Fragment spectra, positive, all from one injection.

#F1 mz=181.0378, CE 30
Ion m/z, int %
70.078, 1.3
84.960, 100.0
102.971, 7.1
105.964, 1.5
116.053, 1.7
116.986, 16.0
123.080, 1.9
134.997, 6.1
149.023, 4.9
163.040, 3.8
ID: Likely inorganic or metal-containing ion. Confidence 0.80. RT = 18.5 min

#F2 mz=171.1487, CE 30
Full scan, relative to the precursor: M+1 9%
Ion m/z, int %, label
55.055, 1.1, 
69.071, 1.0, 
70.943, 1.3, 
72.045, 17.0, C3H6NO+ (C6H13N lost)
74.932, 2.7, 
83.086, 3.8, C6H11+ (C3H8N2O lost)
89.072, 41.7, C3H9N2O+ (C6H10 lost)
92.051, 1.4, 
93.058, 1.4, 
94.955, 0.6, 
95.974, 0.6, 
106.958, 2.0, 
108.942, 0.7, 
110.956, 2.0, 
111.969, 2.2, 
112.967, 4.1, 
125.097, 0.6, 
139.963, 1.0, 
157.018, 0.8, 
171.149, 100.0, precursor
ID: [M+H]+ of C9H18N2O; best candidate, uncertain: 3-Cyclohexyl-1,1-dimethylurea, CN(C)C(=O)NC1CCCCC1. Confidence 0.64. RT = 18.7 min.
Possible structures for C9H18N2O [M+H]+ (probability): 3-Cyclohexyl-1,1-dimethylurea, CN(C)C(=O)NC1CCCCC1, p=0.64; something else, p=0.36

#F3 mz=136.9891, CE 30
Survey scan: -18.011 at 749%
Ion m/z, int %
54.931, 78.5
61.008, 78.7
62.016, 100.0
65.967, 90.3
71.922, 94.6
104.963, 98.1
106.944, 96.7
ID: Likely inorganic or metal-containing ion. Confidence 0.65. RT = 18.6 min

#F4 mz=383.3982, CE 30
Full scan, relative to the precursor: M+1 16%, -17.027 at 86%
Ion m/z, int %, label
57.071, 82.1, C4H9+
60.084, 22.1, 
67.055, 43.2, C5H7+
69.071, 67.1, C5H9+
71.086, 88.2, C5H11+
72.885, 25.8, 
81.071, 61.8, C6H9+
83.086, 89.7, C6H11+
85.102, 46.8, C6H13+
95.086, 100.0, C7H11+
97.102, 69.3, C7H13+
109.101, 65.1, C8H13+
111.011, 76.3, 
111.118, 42.7, C8H15+
113.060, 29.2, 
123.117, 56.6, C9H15+
144.825, 23.9, 
163.149, 26.3, C12H19+
187.077, 23.7, 
327.076, 43.7, 
328.313, 26.6, 
ID: Tentatively the lipid FA 24:1 amide (C24H47NO, [M+NH4]+). This ion alone may not settle the call. Confidence 0.54. RT = 18.4 min

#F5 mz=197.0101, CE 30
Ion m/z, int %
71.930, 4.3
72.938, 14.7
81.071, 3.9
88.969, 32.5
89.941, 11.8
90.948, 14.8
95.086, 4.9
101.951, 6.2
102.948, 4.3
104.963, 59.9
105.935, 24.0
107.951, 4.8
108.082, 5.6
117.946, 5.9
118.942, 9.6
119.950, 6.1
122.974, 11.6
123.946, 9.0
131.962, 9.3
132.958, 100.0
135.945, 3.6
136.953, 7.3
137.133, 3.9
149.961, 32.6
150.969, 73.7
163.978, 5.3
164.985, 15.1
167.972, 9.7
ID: Likely inorganic or metal-containing ion. Confidence 0.80. RT = 18.6 min

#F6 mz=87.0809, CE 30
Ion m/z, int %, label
53.039, 3.5, 
55.055, 100.0, C4H7+ (CH4O lost)
57.071, 1.4, 
59.050, 3.9, 
69.071, 5.3, C5H9+ (H2O lost)
70.066, 6.3, 
71.074, 1.9, 
72.999, 2.3, 
87.081, 49.5, precursor
ID: Likely formula C5H10O ([M+H]+, ion C5H11O+). Confidence 0.85. RT = 18.5 min.
Possible structures for C5H10O [M+H]+ (probability): 2-Pentanone, CCCC(C)=O, p=0.15; 2-methylbutanal, CCC(C)C=O, p=0.05; Isovaleraldehyde, CC(C)CC=O, p=0.04; Methyl isopropyl ketone, CC(=O)C(C)C, p=0.04; something else, p=0.72

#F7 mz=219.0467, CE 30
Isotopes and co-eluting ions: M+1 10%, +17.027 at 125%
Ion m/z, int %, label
53.039, 24.2, C4H5+
57.071, 24.3, 
58.066, 6.0, 
77.040, 3.0, 
95.050, 14.1, C6H7O+
105.046, 12.9, 
121.101, 2.6, 
135.080, 2.9, 
137.108, 15.0, 
141.000, 100.0, C6H5O2S+ (C6H6 lost)
142.004, 5.2, 
163.112, 13.3, 
176.143, 8.2, 
203.142, 7.1, 
205.158, 15.8, 
219.047, 73.2, precursor
ID: Best ion formula, uncertain: C12H11O2S+. This ion alone may not settle the call. Confidence 0.69. RT = 18.4 min

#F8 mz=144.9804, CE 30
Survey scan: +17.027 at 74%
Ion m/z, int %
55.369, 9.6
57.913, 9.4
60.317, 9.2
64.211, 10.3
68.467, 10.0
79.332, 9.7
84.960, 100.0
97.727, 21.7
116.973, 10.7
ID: Likely inorganic or metal-containing ion. This scan alone may not settle the call. Confidence 0.78. RT = 18.5 min

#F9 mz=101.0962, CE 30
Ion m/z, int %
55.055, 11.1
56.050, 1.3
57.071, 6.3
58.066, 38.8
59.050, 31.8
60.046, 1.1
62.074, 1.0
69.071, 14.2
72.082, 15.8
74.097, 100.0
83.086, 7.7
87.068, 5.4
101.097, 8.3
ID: Best ion formula, uncertain: C6H13O+. This spectrum alone may not be enough to confirm it. Much of the strong signal is not assigned to this ion. RT = 18.6 min

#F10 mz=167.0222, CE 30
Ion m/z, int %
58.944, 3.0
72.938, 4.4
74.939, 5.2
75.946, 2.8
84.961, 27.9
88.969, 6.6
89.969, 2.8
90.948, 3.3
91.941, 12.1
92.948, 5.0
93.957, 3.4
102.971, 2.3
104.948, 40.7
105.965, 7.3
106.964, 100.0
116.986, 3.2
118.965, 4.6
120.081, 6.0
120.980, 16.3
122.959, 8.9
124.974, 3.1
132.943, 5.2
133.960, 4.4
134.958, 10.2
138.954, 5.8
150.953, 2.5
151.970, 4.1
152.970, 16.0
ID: Likely inorganic or metal-containing ion. Confidence 0.80. RT = 18.6 min

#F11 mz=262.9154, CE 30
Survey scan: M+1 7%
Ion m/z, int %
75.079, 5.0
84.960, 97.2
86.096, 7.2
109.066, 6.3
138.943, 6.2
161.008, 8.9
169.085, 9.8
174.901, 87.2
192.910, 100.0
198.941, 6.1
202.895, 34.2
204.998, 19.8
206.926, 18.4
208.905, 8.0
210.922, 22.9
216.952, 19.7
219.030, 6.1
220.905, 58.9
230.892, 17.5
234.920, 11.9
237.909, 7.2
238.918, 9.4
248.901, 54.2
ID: Likely inorganic or metal-containing ion. Confidence 0.80. RT = 18.7 min

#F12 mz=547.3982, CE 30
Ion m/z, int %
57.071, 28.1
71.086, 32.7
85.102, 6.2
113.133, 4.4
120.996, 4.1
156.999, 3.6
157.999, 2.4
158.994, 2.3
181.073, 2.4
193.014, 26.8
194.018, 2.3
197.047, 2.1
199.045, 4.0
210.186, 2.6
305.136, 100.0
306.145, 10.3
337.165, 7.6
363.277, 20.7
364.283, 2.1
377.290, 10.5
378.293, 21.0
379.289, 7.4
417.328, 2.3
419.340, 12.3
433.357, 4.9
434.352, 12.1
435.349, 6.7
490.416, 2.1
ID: Composition C33H55O6+; not identified further. RT = 18.5 min

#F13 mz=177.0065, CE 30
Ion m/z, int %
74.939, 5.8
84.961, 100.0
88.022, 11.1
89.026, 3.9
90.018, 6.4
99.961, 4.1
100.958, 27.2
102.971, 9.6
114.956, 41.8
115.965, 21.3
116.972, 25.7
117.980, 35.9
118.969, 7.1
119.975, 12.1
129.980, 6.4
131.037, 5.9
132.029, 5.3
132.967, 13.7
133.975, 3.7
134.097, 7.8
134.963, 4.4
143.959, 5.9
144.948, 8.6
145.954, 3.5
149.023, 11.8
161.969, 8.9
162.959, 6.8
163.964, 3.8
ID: Likely inorganic or metal-containing ion. Confidence 0.80. RT = 18.6 min

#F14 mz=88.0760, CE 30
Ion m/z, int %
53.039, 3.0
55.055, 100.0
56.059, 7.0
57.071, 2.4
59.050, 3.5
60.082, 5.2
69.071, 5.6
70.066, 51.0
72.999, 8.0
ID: Losses from the precursor: H2O to 70.066. Small ions: 70.066 C4H8N+. Often a marker: 70.066 (proline immonium); isomers are possible. RT = 18.5 min

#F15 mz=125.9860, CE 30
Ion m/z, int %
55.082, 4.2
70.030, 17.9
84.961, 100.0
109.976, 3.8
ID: Likely inorganic or metal-containing ion. Confidence 0.65. RT = 18.4 min

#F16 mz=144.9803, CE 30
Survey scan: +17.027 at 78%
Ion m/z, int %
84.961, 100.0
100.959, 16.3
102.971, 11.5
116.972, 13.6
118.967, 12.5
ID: Likely inorganic or metal-containing ion. Confidence 0.80. RT = 18.6 min

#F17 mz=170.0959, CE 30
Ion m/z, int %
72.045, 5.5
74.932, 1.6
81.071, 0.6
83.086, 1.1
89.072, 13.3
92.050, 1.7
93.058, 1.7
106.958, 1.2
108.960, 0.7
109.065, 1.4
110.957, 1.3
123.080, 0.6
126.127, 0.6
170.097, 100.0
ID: Composition C12H12N+; not identified further. RT = 18.6 min

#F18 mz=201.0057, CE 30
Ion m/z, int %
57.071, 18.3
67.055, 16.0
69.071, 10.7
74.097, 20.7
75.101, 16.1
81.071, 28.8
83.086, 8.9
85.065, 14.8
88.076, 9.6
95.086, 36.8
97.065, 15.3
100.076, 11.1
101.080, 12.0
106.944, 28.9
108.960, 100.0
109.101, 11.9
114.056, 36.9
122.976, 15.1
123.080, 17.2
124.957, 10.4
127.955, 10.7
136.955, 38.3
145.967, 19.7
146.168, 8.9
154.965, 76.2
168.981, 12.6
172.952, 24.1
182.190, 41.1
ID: Likely metal adduct ion. Confidence 0.55. RT = 18.6 min

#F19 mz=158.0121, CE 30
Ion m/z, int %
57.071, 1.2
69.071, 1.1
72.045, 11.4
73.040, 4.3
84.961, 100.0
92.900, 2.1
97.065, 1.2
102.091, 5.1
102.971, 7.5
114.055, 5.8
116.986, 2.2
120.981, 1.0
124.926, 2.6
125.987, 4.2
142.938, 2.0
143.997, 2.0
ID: No annotation. RT = 18.4 min

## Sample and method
Organism: Homo sapiens
Acquired on: Agilent 6545 QTOF
Extract: 80% methanol
Genotype: control (empty vector)
Material: breast cancer cells
Strain: MDA-MB-231
This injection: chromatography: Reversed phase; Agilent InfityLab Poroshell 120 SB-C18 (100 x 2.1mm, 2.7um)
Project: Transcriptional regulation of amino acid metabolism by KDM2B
